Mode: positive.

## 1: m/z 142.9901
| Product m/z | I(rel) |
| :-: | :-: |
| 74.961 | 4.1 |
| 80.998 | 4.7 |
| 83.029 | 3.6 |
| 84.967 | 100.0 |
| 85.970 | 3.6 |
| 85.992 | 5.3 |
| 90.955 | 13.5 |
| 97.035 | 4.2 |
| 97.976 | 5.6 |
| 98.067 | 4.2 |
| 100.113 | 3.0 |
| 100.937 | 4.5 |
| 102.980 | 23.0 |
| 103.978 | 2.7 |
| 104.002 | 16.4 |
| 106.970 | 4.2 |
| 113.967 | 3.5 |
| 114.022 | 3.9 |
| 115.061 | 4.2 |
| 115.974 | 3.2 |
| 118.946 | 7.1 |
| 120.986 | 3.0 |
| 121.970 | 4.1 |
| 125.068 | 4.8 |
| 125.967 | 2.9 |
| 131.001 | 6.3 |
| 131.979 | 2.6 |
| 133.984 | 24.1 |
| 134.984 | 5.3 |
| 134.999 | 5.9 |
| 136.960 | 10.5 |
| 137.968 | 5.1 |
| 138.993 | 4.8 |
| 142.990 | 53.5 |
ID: Reads as inorganic or metal-containing ion. RT 1.3 min.

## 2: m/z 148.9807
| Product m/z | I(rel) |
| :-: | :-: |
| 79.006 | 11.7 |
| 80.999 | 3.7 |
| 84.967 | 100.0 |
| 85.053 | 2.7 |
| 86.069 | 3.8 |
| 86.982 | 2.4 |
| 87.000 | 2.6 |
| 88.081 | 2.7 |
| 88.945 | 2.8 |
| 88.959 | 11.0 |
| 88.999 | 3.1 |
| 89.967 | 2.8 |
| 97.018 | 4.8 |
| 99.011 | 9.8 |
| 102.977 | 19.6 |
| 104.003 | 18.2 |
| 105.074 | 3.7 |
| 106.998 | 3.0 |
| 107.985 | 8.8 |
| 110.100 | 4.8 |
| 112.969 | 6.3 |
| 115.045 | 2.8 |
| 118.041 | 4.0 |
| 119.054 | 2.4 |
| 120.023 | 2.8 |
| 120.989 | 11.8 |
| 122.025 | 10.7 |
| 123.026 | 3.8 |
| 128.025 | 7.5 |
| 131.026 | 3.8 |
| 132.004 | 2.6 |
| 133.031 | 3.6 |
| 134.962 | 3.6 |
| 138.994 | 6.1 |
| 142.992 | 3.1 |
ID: Reads as inorganic or metal-containing ion. A better scan would help confirm this. RT 1.4 min.

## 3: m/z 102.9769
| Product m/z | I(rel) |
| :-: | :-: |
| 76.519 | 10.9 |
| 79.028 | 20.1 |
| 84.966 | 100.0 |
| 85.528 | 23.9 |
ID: Reads as inorganic or metal-containing ion. A better scan would help confirm this. RT 1.4 min.

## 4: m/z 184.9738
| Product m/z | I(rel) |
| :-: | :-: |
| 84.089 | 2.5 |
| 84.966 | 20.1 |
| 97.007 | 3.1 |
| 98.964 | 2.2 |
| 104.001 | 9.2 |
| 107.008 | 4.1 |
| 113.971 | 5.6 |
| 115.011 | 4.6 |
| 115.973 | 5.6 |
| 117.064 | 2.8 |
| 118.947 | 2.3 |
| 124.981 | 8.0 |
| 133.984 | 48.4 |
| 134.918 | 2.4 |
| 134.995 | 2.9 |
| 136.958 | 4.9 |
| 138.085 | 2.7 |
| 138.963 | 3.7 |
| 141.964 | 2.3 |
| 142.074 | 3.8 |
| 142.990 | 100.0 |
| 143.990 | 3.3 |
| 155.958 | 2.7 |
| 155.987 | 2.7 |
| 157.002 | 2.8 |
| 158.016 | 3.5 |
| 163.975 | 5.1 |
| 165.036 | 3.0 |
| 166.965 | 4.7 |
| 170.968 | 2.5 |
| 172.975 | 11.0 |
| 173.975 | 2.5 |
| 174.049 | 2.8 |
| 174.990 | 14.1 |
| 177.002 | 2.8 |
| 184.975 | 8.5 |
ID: Reads as inorganic or metal-containing ion. RT 1.5 min.

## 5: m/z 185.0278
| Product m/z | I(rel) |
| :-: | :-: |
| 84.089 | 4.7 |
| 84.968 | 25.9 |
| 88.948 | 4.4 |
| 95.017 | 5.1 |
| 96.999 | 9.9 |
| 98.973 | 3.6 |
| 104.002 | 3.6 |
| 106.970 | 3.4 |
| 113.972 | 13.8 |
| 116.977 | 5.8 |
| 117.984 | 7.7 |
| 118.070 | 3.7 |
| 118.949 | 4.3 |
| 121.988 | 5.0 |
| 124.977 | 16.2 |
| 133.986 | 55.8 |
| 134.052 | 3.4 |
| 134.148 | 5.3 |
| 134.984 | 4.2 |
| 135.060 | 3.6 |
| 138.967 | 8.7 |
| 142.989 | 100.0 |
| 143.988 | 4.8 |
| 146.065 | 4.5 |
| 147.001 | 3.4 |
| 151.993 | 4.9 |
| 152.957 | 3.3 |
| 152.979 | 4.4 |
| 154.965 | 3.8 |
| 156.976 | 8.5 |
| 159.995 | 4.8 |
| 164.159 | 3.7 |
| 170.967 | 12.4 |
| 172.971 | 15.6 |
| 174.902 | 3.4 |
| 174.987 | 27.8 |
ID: Reads as inorganic or metal-containing ion. RT 1.5 min.

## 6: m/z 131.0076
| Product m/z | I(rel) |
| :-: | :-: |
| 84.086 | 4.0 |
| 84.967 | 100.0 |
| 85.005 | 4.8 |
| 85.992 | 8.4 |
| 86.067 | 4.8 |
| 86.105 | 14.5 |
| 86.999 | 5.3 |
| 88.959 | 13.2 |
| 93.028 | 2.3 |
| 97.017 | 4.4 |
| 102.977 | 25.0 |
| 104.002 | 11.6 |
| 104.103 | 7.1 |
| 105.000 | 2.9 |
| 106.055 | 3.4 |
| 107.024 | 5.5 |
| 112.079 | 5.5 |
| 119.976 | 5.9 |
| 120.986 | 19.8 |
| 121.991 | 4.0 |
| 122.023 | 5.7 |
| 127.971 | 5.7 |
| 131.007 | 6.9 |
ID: Reads as inorganic or metal-containing ion. A better scan would help confirm this. RT 1.5 min.

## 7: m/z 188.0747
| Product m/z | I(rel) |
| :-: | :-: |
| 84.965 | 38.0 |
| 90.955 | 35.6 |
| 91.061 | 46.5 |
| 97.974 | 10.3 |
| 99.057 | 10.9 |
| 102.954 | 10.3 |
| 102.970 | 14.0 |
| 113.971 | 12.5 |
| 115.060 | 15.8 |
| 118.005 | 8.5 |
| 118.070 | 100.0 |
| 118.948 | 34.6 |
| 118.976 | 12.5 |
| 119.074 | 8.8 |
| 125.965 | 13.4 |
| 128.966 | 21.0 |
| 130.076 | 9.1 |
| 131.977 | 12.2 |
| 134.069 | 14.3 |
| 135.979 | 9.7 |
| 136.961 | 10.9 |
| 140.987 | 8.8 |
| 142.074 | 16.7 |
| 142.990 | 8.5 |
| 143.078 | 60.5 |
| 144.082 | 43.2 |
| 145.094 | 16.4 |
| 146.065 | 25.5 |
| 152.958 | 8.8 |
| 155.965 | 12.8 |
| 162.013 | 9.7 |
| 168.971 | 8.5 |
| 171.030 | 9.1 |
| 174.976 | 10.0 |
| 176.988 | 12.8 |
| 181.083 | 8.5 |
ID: Losses from the precursor: C2H2O to 146.065. RT 1.6 min.

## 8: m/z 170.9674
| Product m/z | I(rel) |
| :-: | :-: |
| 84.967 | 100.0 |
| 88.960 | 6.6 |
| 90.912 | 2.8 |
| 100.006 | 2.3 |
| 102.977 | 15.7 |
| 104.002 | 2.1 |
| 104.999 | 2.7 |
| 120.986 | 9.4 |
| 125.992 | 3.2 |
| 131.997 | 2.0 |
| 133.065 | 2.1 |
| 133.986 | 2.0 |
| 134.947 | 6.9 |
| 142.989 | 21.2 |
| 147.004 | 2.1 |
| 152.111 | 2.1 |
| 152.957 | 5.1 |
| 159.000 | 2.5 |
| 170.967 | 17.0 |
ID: Reads as inorganic or metal-containing ion. RT 1.6 min.

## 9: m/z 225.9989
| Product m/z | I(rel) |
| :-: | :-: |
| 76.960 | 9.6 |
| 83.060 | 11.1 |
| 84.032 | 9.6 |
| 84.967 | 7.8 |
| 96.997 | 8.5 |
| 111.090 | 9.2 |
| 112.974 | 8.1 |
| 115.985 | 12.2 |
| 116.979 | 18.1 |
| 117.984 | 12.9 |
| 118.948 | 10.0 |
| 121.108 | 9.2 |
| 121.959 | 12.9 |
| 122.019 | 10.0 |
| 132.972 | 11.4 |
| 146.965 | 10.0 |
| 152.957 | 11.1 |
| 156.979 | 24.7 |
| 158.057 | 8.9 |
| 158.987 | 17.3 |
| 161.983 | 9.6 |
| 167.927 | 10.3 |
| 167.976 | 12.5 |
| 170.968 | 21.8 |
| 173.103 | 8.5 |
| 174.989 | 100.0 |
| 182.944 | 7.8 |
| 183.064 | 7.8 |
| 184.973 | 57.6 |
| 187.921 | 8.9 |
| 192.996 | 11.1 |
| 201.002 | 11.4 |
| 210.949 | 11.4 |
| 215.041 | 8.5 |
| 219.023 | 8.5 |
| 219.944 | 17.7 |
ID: Formula candidates: C9H8NO2S2+ (score 0.09, explains 31%). RT 1.7 min.

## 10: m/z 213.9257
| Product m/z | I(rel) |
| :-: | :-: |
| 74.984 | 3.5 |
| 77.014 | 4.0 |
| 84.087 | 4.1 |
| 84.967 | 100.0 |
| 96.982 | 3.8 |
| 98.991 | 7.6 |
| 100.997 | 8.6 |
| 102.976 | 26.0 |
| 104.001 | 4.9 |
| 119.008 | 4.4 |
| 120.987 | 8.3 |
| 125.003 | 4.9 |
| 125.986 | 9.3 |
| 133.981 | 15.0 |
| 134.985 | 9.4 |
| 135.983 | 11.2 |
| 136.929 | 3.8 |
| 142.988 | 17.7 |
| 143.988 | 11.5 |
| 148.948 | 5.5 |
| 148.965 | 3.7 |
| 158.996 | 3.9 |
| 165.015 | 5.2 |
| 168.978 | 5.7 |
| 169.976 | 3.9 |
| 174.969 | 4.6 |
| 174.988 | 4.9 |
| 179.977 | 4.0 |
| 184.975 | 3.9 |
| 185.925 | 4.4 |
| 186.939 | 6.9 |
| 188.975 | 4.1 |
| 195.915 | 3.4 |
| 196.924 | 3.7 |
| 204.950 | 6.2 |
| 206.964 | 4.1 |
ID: Reads as inorganic or metal-containing ion. A better scan would help confirm this. RT 1.7 min.

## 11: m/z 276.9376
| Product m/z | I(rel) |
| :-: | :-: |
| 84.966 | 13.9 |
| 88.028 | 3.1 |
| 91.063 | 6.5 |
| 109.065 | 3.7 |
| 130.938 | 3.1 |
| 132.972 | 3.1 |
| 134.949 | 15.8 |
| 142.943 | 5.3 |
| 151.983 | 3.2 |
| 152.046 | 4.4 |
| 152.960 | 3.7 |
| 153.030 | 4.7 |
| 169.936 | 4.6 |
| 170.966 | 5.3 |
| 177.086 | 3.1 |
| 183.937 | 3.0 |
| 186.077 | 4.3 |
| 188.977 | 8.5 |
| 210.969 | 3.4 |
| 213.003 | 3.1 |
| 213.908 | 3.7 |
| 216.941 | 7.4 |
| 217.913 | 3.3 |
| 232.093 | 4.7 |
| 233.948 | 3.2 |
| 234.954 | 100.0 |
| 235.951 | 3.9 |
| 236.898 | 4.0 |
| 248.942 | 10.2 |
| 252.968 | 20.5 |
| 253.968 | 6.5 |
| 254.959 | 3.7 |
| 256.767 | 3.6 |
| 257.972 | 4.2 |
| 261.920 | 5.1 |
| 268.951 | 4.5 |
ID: Reads as inorganic or metal-containing ion. A better scan would help confirm this. RT 1.7 min.

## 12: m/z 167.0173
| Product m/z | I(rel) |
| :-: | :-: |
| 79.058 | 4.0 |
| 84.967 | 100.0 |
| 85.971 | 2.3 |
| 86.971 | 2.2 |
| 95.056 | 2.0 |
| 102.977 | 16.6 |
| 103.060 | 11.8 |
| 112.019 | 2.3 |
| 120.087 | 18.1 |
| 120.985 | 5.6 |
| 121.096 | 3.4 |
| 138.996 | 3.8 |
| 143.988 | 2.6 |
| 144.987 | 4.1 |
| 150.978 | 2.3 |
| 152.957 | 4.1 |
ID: Reads as inorganic or metal-containing ion. A better scan would help confirm this. RT 1.7 min.

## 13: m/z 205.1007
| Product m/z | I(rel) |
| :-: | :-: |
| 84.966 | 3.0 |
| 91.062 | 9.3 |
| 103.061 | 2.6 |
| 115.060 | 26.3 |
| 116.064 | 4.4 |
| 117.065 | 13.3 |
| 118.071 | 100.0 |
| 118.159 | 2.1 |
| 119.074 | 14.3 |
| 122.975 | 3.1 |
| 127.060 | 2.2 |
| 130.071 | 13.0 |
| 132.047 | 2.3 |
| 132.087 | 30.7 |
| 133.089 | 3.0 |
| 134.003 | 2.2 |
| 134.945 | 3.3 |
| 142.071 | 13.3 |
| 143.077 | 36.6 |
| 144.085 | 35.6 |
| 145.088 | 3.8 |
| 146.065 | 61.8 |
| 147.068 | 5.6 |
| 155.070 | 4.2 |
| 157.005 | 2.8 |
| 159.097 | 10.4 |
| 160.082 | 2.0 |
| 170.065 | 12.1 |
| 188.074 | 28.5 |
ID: Losses from the precursor: NH3 to 188.074, H2O + NH3 to 170.065, CH2O2 to 159.097. Small ions: 117.065 C4H9N2O2+. RT 1.7 min.

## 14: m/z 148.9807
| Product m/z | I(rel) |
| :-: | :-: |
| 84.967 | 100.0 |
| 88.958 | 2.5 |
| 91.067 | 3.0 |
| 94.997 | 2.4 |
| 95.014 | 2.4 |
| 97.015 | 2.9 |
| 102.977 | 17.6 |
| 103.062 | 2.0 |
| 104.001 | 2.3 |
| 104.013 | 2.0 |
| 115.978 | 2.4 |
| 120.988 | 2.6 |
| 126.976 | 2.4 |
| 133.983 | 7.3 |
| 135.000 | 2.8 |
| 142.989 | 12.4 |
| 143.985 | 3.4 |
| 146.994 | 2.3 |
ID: Reads as inorganic or metal-containing ion. A better scan would help confirm this. RT 1.8 min.

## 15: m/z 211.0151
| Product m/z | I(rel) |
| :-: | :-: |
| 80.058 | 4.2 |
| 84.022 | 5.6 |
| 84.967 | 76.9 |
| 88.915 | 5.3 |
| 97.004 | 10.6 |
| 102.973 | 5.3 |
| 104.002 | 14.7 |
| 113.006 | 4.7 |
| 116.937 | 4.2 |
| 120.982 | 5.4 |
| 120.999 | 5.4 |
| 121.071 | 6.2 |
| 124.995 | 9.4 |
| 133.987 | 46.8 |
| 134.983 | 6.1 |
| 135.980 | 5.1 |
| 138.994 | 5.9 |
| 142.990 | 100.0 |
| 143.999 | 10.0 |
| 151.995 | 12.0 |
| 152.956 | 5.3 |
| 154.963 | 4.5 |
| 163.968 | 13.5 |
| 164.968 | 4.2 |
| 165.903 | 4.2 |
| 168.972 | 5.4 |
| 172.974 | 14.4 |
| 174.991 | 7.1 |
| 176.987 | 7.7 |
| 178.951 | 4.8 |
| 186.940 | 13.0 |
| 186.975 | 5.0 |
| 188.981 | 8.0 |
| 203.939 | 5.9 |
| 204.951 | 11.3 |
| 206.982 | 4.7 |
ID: Reads as inorganic or metal-containing ion. RT 1.8 min.

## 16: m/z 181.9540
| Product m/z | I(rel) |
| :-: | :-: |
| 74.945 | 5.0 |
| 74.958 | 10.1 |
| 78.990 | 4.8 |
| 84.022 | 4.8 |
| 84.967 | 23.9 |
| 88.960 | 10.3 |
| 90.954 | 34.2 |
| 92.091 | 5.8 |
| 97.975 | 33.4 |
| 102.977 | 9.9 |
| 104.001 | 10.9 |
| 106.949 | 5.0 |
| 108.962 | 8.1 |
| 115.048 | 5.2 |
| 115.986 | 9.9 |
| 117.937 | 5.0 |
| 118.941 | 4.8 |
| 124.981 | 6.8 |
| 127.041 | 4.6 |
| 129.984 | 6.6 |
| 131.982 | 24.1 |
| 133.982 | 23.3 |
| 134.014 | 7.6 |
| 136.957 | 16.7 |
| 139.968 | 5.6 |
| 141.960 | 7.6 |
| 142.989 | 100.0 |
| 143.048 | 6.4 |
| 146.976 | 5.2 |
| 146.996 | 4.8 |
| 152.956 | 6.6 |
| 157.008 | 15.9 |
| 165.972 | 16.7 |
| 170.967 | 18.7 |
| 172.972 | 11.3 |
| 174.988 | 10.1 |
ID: Reads as inorganic or metal-containing ion. A better scan would help confirm this. RT 1.8 min.

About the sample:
Sample origin: Mus musculus
Mass spectrometer: impact
Material: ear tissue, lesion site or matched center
Extract: aqueous (50% methanol)
Treatment: Leishmania major infection
Time: 8 weeks post-infection
Study: Leishmania major ear infection Apr 2017
